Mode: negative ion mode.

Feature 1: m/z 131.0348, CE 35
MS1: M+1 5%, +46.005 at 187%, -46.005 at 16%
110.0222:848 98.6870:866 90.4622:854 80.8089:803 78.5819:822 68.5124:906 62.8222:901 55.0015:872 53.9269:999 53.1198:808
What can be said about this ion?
Tentative composition C5H7O4-. Some main peaks are unassigned, so the spectrum may be mixed. Retention time: 2.9 min.

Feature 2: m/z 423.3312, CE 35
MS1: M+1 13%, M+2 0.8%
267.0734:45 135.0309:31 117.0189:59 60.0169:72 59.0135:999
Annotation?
Tentative composition C25H44NO4-. What was isolated is the M+1 isotope of that ion. Estimated probability 0.84. Retention time: 3.0 min.

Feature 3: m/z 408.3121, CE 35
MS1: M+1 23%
267.0728:25 152.9952:38 59.0135:999[C2H3O2-]
What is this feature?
Tentative composition C24H42NO4-. Estimated probability 0.79. Retention time: 3.0 min.

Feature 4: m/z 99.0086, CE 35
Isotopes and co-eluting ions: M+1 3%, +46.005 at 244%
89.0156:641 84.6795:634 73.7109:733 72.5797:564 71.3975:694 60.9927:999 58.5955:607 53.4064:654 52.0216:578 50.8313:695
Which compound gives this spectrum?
Tentative composition C4H3O3-. Some main peaks are unassigned, so the spectrum may be mixed. Retention time: 2.9 min.

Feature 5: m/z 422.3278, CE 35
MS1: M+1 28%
59.0135:999[C2H3O2-]
Which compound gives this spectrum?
Tentative composition C25H44NO4-. This scan alone may not settle the call. Estimated probability 0.84. Retention time: 3.0 min.

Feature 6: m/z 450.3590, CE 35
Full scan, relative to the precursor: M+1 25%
267.0728:58 253.2172:29 108.9016:58 59.0135:999[C2H3O2-]
Identity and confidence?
Tentative composition C27H48NO4-. Estimated probability 0.82. Retention time: 2.9 min.

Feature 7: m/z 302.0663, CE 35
267.0732:816 135.0308:999[C5H3N4O- (C5H10ClNO3 lost)] 108.0195:20 92.0250:31
Annotation?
Tentative composition C10H13ClN5O4-. Estimated probability 0.67. Retention time: 3.0 min.
Candidates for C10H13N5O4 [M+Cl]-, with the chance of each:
NC1C(O)C(CO)OC1n1cnc2c(=O)[nH]cnc21: 15%
NC1C(CO)OC(n2cnc3c(=O)[nH]cnc32)C1O: 7%
NC1C(O)C(CO)OC1n1cnc2cnc(=O)[nH]c21: 3%
none of these: 75%

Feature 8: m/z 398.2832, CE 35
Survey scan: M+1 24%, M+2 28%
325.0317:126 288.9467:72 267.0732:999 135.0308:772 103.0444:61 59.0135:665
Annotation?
No formula scored well. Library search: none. Retention time: 3.0 min.

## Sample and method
Species: Vibrio cholerae
Acquired on: Thermo Fusion Orbitrap
Method: hilic neg
Strain: N16961 background
Material: bacterial cells
Run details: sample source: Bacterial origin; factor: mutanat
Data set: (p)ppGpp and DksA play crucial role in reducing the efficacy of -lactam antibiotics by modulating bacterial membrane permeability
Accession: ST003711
